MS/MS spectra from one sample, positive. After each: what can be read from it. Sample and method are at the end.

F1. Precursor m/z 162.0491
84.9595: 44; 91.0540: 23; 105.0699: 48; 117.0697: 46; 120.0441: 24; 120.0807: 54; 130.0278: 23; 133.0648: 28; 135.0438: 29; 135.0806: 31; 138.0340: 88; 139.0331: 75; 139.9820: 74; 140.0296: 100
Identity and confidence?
Fragments with one fitting formula: 117.0697 C9H9+, 91.0540 C7H7+. Commonly read as 91.0540 (benzyl or tropylium), though other structures fit. No confident formula. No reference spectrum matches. Elutes at 2.3 min.

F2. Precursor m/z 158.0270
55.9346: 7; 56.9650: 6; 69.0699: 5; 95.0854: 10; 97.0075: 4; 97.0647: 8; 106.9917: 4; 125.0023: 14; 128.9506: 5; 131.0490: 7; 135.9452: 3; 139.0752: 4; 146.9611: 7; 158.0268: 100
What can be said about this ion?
Ion formula probably C6H8NO2S+. The call may need more than this one scan. Elutes at 2.4 min.

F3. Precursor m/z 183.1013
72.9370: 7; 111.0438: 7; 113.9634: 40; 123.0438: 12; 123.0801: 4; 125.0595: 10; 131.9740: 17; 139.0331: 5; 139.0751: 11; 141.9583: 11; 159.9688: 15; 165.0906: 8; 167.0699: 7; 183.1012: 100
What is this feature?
Likely formula C10H14O3 ([M+H]+, ion C10H15O3+). Elutes at 2.4 min.

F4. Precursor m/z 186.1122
57.0701: 100 = C4H9+ loss of C5H7NO3; 72.0807: 4 = C4H10N+ loss of C5H6O3; 81.0697: 12 = C6H9+ loss of C3H7NO3; 85.0282: 47 = C4H5O2+ loss of C5H11NO; 85.0646: 11 = C5H9O+ loss of C4H7NO2; 93.0697: 5 = C7H9+ loss of C2H7NO3; 102.0548: 87 = C4H8NO2+ loss of C5H8O; 102.0911: 96 = C5H12NO+ loss of C4H4O2; 121.1010: 9; 123.0801: 5 = C8H11O+ loss of CH5NO2; 123.1166: 4; 139.0751: 5 = C8H11O2+ loss of CH5NO; 140.0786: 6; 167.1064: 6
Annotation?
Likely formula C9H15NO3 ([M+H]+, ion C9H16NO3+). Estimated probability 0.83. Elutes at 2.4 min.
Candidates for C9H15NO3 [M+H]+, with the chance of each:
- CC(=O)CC(=O)NC(=O)CC(C)C (in silico) 0.07
- 2-methyl-N-(3-oxobutanoyl)butanamide, CCC(C)C(=O)NC(=O)CC(C)=O 0.06
- N-(3-oxobutanoyl)pentanamide, CCCCC(=O)NC(=O)CC(C)=O 0.04
- something else 0.83

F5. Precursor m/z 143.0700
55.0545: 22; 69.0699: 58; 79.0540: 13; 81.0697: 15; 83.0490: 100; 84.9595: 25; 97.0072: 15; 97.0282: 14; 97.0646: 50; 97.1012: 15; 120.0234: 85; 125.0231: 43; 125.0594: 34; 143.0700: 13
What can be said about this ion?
Losses from the precursor: H2O to 125.0594, CH2O2 to 97.0646, C2H4O2 to 83.0490, C2H2O3 to 69.0699. Fragments with one fitting formula: 125.0594 C7H9O2+, 97.0646 C6H9O+, 97.0282 C5H5O2+, 83.0490 C5H7O+, 81.0697 C6H9+, 79.0540 C6H7+, 69.0699 C5H9+, 55.0545 C4H7+. No confident formula. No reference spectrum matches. Elutes at 2.4 min.

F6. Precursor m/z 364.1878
80.0260: 2; 81.0698: 4; 120.0573: 100 = C5H11ClN+; 121.0604: 3; 123.1165: 15 = C9H15+; 145.0495: 2; 146.0727: 4; 151.0723: 7; 165.0880: 5; 183.0987: 2; 195.0987: 8; 227.1245: 2; 364.1877: 16 = C17H31ClNO5+ precursor
Best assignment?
Likely formula C17H30ClNO5 ([M+H]+, ion C17H31ClNO5+). Estimated probability 0.79. Elutes at 2.4 min.
Candidates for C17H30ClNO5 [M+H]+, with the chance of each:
- CC1(C)CC(OC(=O)CCC(=O)OCCO)CC(C)(C)N1CCCl (in silico) 0.18
- something else 0.82

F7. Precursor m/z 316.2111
62.0601: 6 = C2H8NO+; 81.0697: 6 = C6H9+; 84.0807: 3; 102.0912: 100 = C5H12NO+; 103.0945: 3; 115.0387: 4 = C5H7O3+; 116.1068: 6 = C6H14NO+; 123.1166: 24 = C9H15+ loss of C7H15NO5; 128.1068: 4 = C7H14NO+ loss of C9H16O4; 184.1690: 2; 216.1227: 3; 275.0524: 3; 316.2110: 61 = C16H30NO5+ precursor
Which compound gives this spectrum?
Tentatively COC(=O)CCC(=O)OCCN1C(C)(C)CC(O)CC1(C)C or a related isomer (C16H29NO5, [M+H]+). Class: Fatty Acyls. Estimated probability 0.52. Elutes at 2.4 min.
Candidates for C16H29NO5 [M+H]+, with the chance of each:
- COC(=O)CCC(=O)OCCN1C(C)(C)CC(O)CC1(C)C 0.21
- C=C(CC(=O)OC)OOCCN1C(C)(C)CC(O)CC1(C)C 0.06
- COC(=O)CCC(=O)OCCN1C(C)(C)CCC(O)C1(C)C 0.05
- COC(=O)CCC(=O)OC1CC(C)(C)N(CCO)C(C)(C)C1 (in silico) 0.03
- something else 0.65

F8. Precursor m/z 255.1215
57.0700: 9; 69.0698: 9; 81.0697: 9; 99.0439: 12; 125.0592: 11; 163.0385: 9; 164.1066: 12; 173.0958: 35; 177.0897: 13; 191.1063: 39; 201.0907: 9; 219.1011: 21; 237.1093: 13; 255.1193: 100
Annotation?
Losses from the precursor: 2 H2O to 219.1011, 3 H2O to 201.0907, CH2O2 + H2O to 191.1063. Tentative formulas, best first: C13H19O5+ (72% of fragment height). If right, neutral C13H18O5, [M+H]+. If C13H19O5+: fragment formulas: 219.1011 C13H15O3+, 201.0907 C13H13O2+, 191.1063 C12H15O2+, 177.0897 C11H13O2+, 173.0958 C12H13O+, 125.0592 C7H9O2+, 99.0439 C5H7O2+, 81.0697 C6H9+, 69.0698 C5H9+, 57.0700 C4H9+. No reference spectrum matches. Elutes at 2.4 min.

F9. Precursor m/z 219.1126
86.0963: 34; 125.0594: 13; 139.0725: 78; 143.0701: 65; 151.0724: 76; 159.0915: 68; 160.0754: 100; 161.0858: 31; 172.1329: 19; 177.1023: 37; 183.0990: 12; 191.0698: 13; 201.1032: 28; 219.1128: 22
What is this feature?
Likely formula C12H14N2O2 ([M+H]+, ion C12H15N2O2+). Elutes at 2.4 min.

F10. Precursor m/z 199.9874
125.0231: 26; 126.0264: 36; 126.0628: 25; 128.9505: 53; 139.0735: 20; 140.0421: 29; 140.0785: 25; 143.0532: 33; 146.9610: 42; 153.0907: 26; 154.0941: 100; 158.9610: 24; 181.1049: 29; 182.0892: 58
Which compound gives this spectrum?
Likely iron adduct ion: FeC5H8N2O3+. This scan alone may not settle the call. Estimated probability 0.93. Elutes at 2.4 min.

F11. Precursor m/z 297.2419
67.0543: 27 = C5H7+; 71.0855: 41 = C5H11+; 81.0698: 44 = C6H9+; 95.0853: 42 = C7H11+; 99.0803: 33 = C6H11O+ loss of C12H22O2; 109.1010: 24 = C8H13+ loss of C10H20O3; 173.0543: 36; 205.0808: 64; 232.9273: 29; 237.1067: 100; 250.9382: 23; 256.2626: 28; 274.0361: 21; 279.2308: 50 = C18H31O2+ loss of H2O
What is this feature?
Ion formula C18H33O3+; adduct and structure open. Estimated probability 1.00. Elutes at 2.4 min.

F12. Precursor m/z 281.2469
57.0701: 11 = C4H9+; 67.0542: 10 = C5H7+; 69.0699: 26 = C5H9+; 81.0698: 16 = C6H9+; 83.0854: 24 = C6H11+ loss of C12H22O2; 95.0854: 19 = C7H11+ loss of C11H22O2; 97.1011: 27 = C7H13+ loss of C11H20O2; 109.1009: 14 = C8H13+ loss of C10H20O2; 111.1166: 13 = C8H15+ loss of C10H18O2; 133.1011: 10 = C10H13+ loss of C8H20O2; 245.2259: 17 = C18H29+ loss of 2 H2O; 249.0726: 10; 258.0911: 100; 263.2365: 15 = C18H31O+ loss of H2O
Identity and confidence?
Ion formula C18H33O2+; adduct and structure open. Estimated probability 1.00. Elutes at 2.5 min.

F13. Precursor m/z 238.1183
125.0230: 4; 137.0595: 3; 139.0387: 3; 142.0496: 4; 153.0907: 10 = C9H13O2+ loss of C2H3N3O; 164.1066: 5 = C10H14NO+ loss of CH2N2O2; 181.0856: 6 = C10H13O3+ loss of CH3N3; 192.1139: 7; 196.0960: 4; 197.0806: 11; 198.1121: 100 = C10H16NO3+ loss of CN2; 220.1076: 82 = C11H14N3O2+ loss of H2O; 221.1112: 5; 238.1185: 43 = C11H16N3O3+ precursor
Best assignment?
Ion formula probably C11H16N3O3+. This scan alone may not settle the call. Estimated probability 0.75. Elutes at 2.5 min.

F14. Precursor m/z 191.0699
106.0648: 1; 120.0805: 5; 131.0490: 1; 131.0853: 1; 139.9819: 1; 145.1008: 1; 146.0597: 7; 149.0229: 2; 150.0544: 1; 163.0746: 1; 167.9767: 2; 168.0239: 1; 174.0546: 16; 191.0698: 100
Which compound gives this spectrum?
Losses from the precursor: C3H6 to 149.0229. Fragments with one fitting formula: 131.0853 C10H11+. No confident formula. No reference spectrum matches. Elutes at 2.5 min.

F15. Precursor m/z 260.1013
177.0906: 3; 187.0748: 1; 205.0856: 3; 214.0857: 4; 215.0699: 1; 216.0740: 4 = C9H11N3NaO2+ loss of C2H4O; 216.1013: 5; 218.0767: 2; 231.0646: 3; 232.0962: 1; 236.0866: 4; 242.0885: 19 = C11H13N3NaO2+ loss of H2O; 243.0645: 6; 260.1001: 100 = C11H15N3NaO3+ precursor
What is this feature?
Ion formula probably C11H15N3NaO3+. Another ion of the same compound would help confirm this. Estimated probability 0.59. Elutes at 2.5 min.

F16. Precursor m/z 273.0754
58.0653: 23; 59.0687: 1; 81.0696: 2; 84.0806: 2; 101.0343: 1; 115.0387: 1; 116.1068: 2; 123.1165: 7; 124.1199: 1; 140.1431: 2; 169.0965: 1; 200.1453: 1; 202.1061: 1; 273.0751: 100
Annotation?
Ion formula probably C15H13O5+. Elutes at 2.5 min.

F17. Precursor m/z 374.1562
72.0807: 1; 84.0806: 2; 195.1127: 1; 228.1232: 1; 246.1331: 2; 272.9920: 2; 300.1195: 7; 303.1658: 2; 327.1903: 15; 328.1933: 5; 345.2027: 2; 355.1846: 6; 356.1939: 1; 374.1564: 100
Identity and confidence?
Ion formula probably C18H25NNaO6+. This scan alone may not settle the call. Elutes at 2.5 min.

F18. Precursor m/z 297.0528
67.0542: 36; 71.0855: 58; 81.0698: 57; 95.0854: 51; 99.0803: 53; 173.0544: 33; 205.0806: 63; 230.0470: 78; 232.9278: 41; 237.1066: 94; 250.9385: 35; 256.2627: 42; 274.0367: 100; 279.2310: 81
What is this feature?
Fragments with one fitting formula: 99.0803 C6H11O+, 95.0854 C7H11+, 81.0698 C6H9+, 71.0855 C5H11+, 67.0542 C5H7+. No confident formula. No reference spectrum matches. Elutes at 2.5 min.

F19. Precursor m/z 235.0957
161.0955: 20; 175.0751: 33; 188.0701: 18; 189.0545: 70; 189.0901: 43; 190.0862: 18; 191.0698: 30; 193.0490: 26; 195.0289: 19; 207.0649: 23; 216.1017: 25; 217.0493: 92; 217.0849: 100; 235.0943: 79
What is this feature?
Losses from the precursor: H2O to 217.0849, CH2O2 to 189.0901, C2H6O to 189.0545, C2H4O2 to 175.0751. No confident formula. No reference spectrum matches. Elutes at 2.5 min.

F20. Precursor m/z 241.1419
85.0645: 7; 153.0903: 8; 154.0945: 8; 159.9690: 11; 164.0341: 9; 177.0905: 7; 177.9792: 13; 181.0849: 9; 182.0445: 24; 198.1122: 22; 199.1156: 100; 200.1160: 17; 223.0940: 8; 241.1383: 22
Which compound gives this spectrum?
Ion formula probably C13H21O4+. This scan alone may not settle the call. Some main peaks are unassigned, so the spectrum may be mixed. Elutes at 2.5 min.

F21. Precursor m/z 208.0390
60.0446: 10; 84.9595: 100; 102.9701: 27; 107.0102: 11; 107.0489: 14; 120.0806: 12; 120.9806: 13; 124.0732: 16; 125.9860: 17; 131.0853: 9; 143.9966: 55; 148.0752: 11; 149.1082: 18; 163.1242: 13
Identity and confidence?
Likely calcium adduct ion: CaC7H10N3O2+. This scan alone may not settle the call. Estimated probability 0.79. Elutes at 2.5 min.

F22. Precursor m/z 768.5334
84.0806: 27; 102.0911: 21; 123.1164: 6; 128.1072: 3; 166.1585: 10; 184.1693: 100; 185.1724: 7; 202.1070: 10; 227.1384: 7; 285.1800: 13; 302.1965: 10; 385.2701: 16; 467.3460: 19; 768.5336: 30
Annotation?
Fragments with one fitting formula: 166.1585 C11H20N+, 123.1164 C9H15+, 102.0911 C5H12NO+, 84.0806 C5H10N+. Commonly read as 84.0806 (lysine or pipecolate immonium), though other structures fit. No confident formula. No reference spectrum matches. Elutes at 2.6 min.

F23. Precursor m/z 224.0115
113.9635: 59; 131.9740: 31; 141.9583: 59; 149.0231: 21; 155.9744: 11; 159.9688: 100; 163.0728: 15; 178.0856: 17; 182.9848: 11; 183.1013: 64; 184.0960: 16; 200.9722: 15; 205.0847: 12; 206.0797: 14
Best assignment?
Likely iron adduct ion: FeC7H10N3O2+. Estimated probability 0.90. Elutes at 2.6 min.

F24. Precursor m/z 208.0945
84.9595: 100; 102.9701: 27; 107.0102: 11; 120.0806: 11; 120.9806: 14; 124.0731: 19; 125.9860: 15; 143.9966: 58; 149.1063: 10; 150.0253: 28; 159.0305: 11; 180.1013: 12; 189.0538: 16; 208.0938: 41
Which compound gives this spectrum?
Ion formula C9H15NNaO3+; adduct and structure open. Another ion of the same compound would help confirm this. Some main peaks are unassigned, so the spectrum may be mixed. Elutes at 2.6 min.

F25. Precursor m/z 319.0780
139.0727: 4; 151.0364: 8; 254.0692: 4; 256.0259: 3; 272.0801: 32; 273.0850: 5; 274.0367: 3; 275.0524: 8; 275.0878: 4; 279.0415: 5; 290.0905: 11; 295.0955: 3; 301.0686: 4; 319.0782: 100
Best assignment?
Likely formula C14H16O7 ([M+Na]+, ion C14H16NaO7+). Elutes at 2.6 min.

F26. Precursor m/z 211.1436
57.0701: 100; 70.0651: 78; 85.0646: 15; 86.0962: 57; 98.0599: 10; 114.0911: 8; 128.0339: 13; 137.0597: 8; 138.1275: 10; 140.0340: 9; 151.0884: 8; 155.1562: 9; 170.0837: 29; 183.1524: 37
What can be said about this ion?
Fragments with one fitting formula: 138.1275 C9H16N+, 137.0597 C8H9O2+, 114.0911 C6H12NO+, 98.0599 C5H8NO+, 86.0962 C5H12N+, 85.0646 C5H9O+, 70.0651 C4H8N+, 57.0701 C4H9+. Commonly read as 86.0962 (leucine or isoleucine immonium), 70.0651 (proline immonium), though other structures fit. Tentative formulas, best first: C11H19N2O2+ (55% of fragment height). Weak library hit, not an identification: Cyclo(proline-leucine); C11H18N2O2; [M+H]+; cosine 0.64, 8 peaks. Elutes at 2.6 min.

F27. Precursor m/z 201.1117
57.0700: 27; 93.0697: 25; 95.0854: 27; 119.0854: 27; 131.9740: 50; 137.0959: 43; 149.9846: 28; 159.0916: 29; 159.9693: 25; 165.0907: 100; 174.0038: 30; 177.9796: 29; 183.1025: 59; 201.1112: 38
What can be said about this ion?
Likely formula C10H16O4 ([M+H]+, ion C10H17O4+). Elutes at 2.6 min.

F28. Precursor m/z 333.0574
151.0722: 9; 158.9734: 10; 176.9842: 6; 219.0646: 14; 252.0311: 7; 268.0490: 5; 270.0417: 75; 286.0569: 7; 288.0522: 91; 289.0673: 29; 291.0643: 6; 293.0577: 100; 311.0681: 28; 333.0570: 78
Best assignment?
Ion formula C14H14NaO8+; adduct and structure open. Another ion of the same compound would help confirm this. Some main peaks are unassigned, so the spectrum may be mixed. Elutes at 2.6 min.

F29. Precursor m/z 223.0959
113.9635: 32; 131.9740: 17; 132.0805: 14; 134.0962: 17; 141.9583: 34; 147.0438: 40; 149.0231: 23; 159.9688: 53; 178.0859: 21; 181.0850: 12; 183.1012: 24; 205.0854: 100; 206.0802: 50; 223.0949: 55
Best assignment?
Likely formula C12H14O4 ([M+H]+, ion C12H15O4+). Elutes at 2.6 min.

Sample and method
Sample origin: Alternaria
MS platform: Q Exactive
Study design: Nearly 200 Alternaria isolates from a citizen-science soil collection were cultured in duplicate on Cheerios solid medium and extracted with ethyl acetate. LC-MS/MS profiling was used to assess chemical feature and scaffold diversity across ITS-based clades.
Time: 3 weeks
Extract: ethyl acetate
Method: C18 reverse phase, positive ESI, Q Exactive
Material: fungal culture extract
Study: Chemical and Genetic Fungal Diversity
